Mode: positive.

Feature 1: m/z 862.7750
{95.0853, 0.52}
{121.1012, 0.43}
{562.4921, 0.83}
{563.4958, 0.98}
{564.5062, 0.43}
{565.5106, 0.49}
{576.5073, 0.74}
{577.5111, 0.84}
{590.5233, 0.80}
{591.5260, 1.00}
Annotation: Composition C54H102NO6+; not identified further. The selected precursor is its M+2 isotope peak. RT 1653 s.

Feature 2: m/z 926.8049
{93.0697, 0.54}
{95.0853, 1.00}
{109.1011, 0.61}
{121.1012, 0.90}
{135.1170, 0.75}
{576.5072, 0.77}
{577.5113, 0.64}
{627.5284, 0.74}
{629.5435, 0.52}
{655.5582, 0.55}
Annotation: Ion formula probably C59H106NO6+. RT 1653 s.

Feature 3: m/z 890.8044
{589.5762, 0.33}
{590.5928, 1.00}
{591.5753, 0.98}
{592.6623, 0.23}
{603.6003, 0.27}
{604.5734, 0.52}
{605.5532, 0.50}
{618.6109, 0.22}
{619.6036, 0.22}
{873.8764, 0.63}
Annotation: Composition C56H106NO6+; not identified further. The selected precursor is its M+2 isotope peak. RT 1680 s.

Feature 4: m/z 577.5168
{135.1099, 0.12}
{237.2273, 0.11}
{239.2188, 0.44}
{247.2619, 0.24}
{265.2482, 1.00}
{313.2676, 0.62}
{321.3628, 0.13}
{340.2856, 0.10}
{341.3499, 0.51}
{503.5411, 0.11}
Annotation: Ion formula probably C37H69O4+. This scan alone may not settle the call. Some main peaks are unassigned, so the spectrum may be mixed. RT 1701 s.

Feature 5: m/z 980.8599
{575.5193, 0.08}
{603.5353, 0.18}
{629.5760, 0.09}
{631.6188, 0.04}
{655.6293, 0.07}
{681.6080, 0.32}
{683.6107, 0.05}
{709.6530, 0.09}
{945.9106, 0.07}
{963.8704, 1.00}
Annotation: Ion formula probably C63H114NO6+. RT 1706 s.

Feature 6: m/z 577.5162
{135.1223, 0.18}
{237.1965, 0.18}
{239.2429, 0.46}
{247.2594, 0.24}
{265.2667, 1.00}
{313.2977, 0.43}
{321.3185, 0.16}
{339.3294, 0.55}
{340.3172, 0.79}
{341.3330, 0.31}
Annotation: Composition C37H69O4+; not identified further. This scan alone may not settle the call. Some main peaks are unassigned, so the spectrum may be mixed. RT 1672 s.

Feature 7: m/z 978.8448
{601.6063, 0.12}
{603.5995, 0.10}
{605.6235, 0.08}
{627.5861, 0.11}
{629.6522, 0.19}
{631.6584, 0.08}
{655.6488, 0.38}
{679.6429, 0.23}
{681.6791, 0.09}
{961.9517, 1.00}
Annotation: Ion formula probably C63H112NO6+. RT 1694 s.

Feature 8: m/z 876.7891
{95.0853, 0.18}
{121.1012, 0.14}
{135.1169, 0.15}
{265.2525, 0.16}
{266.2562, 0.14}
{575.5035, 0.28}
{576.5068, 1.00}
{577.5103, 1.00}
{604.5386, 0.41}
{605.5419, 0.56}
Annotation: Ion formula probably C55H104NO6+. The selected precursor is its M+2 isotope peak. RT 1661 s.

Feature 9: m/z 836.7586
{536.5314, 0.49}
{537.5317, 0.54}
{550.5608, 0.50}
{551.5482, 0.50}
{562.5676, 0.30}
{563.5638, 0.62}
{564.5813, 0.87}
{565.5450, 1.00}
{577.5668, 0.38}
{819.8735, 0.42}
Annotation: Ion formula probably C52H100NO6+. The selected precursor is its M+2 isotope peak. RT 1651 s.

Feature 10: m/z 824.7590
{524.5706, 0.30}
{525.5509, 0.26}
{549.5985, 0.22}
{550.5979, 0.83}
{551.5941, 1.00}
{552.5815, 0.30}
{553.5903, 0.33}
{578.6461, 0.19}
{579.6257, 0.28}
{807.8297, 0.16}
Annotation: Ion formula probably C51H100NO6+. The selected precursor is its M+2 isotope peak. RT 1665 s.

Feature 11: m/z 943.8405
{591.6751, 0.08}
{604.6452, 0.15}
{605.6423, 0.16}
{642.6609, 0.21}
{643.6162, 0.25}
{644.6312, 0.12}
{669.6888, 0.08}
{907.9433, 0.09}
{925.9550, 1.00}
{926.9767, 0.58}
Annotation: Ion formula probably C59H111N2O6+. Another ion of the same compound would help confirm this. Some main peaks are unassigned, so the spectrum may be mixed. RT 1694 s.

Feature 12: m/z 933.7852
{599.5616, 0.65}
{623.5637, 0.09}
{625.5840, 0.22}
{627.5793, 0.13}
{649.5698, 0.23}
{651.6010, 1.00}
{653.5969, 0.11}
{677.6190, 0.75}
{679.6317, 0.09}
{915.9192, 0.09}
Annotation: Ion formula probably C59H106NaO6+. This scan alone may not settle the call. RT 1706 s.

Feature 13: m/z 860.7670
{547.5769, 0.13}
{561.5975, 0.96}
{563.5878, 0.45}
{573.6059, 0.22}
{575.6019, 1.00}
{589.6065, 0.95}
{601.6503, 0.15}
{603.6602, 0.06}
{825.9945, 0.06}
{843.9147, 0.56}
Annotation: Ion formula probably C54H102NO6+. This scan alone may not settle the call. RT 1647 s.

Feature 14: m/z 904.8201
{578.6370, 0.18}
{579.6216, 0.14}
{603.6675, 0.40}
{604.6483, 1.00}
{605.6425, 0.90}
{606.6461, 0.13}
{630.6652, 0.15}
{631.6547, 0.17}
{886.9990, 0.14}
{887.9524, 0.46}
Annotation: Ion formula probably C57H108NO6+. The selected precursor is its M+2 isotope peak. RT 1700 s.

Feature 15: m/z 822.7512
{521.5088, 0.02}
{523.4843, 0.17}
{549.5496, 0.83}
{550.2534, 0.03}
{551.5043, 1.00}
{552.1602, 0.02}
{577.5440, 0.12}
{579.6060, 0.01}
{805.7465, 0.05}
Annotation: Ion formula probably C51H100NO6+. This scan alone may not settle the call. Estimated probability 0.70. RT 1672 s.
Annotated peaks: 551.5043: C35H67O4+

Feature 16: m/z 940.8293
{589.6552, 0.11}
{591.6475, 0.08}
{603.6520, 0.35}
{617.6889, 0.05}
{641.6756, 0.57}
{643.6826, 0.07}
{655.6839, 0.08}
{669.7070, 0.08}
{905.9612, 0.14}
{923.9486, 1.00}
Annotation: Ion formula probably C60H110NO6+. Some main peaks are unassigned, so the spectrum may be mixed. RT 1688 s.

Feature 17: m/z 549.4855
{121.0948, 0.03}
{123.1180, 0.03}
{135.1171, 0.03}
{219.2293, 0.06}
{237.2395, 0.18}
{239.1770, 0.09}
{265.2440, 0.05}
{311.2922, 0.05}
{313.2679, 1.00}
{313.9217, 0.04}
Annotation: Composition C35H65O4+; not identified further. This scan alone may not settle the call. Some main peaks are unassigned, so the spectrum may be mixed. RT 1673 s.

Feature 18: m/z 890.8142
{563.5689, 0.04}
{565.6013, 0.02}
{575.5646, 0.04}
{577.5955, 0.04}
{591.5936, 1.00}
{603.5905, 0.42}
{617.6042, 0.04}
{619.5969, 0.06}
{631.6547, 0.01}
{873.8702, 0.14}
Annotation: Ion formula probably C56H108NO6+. This scan alone may not settle the call. Estimated probability 0.81. RT 1702 s.

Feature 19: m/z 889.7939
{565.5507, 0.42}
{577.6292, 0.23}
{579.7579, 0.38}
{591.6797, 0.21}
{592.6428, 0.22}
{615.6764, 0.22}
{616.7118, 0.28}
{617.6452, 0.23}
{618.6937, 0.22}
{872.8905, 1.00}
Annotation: Composition C55H105N2O6+; not identified further. Another ion of the same compound would help confirm this. RT 1667 s.

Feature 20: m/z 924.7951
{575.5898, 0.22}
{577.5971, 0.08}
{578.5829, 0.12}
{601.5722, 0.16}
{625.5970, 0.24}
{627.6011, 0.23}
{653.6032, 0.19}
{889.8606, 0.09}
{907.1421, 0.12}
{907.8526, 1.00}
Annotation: Ion formula probably C59H106NO6+. This scan alone may not settle the call. RT 1649 s.

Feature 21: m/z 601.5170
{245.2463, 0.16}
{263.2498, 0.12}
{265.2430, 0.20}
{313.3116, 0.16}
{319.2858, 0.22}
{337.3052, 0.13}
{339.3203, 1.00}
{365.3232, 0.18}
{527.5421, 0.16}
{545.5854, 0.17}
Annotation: Ion formula probably C39H69O4+. Some main peaks are unassigned, so the spectrum may be mixed. RT 1675 s.

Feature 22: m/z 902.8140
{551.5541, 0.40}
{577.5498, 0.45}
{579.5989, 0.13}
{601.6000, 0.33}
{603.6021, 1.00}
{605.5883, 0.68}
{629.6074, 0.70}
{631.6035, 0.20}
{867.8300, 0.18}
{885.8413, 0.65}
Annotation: Ion formula probably C57H108NO6+. RT 1708 s.

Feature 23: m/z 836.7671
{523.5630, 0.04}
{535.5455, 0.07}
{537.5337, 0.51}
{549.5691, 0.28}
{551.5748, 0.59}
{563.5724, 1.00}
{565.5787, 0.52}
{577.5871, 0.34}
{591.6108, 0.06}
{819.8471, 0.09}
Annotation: Ion formula probably C52H102NO6+. This scan alone may not settle the call. RT 1684 s.

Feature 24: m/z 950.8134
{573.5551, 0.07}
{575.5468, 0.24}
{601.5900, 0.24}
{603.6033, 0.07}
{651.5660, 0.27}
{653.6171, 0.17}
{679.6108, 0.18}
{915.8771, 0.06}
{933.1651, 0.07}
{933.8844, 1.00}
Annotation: Ion formula probably C61H108NO6+. RT 1657 s.

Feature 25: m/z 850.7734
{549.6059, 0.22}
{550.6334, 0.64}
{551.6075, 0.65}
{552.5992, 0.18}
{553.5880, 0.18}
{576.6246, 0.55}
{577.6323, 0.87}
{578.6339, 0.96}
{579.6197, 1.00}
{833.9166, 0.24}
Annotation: Ion formula probably C53H102NO6+. The selected precursor is its M+2 isotope peak. RT 1671 s.

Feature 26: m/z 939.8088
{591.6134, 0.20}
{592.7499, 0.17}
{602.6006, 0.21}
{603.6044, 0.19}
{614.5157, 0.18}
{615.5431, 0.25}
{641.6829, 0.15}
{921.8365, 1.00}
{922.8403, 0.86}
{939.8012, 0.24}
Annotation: Ion formula probably C59H107N2O6+. Another ion of the same compound would help confirm this. RT 1657 s.

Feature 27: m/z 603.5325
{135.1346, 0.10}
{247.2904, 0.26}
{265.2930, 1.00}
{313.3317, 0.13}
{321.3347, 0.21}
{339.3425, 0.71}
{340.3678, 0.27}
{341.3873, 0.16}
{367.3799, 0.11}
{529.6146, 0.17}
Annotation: Composition C39H71O4+; not identified further. This scan alone may not settle the call. Some main peaks are unassigned, so the spectrum may be mixed. RT 1679 s.

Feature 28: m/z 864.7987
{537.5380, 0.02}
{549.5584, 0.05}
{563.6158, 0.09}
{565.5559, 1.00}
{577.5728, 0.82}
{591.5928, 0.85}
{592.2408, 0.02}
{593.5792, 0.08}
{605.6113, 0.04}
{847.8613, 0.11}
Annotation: Ion formula probably C54H106NO6+. This scan alone may not settle the call. Estimated probability 0.69. RT 1702 s.
Annotated peaks: 565.5559: C37H73O3+; 549.5584: C37H73O2+

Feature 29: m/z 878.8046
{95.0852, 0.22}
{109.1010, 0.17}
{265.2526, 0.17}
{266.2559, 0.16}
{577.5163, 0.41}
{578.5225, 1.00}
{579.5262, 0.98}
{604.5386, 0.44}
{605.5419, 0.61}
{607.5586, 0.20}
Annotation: Composition C55H106NO6+; not identified further. The selected precursor is its M+2 isotope peak. RT 1700 s.

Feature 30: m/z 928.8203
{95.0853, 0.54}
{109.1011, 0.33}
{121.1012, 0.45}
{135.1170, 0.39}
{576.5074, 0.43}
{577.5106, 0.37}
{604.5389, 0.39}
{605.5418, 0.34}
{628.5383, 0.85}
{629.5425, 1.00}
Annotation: Ion formula probably C59H108NO6+. The selected precursor is its M+2 isotope peak. RT 1676 s.

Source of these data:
Sample origin: Homo sapiens
MS platform: LTQ Orbitrap Velos
Sample metadata: method: lipidomics LC-MS/MS positive mode, LTQ Orbitrap Velos; treatment: mock infection (no virus); extract: chloroform/methanol lipid phase (MPLEx); time: 72 h; material: hepatocarcinoma cell line cells
Dataset: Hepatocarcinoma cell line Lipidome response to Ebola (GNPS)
Keywords: omics, lipidomics, Ebola
